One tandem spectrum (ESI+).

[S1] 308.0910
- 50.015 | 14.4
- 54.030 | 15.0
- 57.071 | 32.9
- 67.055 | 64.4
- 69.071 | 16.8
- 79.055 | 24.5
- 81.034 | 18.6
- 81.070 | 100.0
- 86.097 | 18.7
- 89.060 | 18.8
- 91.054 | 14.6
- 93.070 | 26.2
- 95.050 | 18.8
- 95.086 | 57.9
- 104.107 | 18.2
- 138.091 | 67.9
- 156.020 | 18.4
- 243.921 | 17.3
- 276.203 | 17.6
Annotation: Ranked ion formulas (unconfirmed): C18H14NO4+ (score 0.66, explains 88%); C10H18N3O6S+ (score 0.15, explains 88%). Under C18H14NO4+: assigned ions: 95.050 C6H7O+, 91.054 C7H7+, 81.034 C5H5O+, 79.055 C6H7+, 67.055 C5H7+. It comes off at 6.8 min.

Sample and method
Species: Papio
Acquired on: Q Exactive
Preparation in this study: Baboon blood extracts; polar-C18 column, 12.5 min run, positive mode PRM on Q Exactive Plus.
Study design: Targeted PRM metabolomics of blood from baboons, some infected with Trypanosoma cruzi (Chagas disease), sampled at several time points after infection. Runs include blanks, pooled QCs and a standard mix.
Sample: method: polar-C18, positive PRM, Q Exactive Plus; material: blood
Data set: Massive UTEP BB Pos PRM 04192019
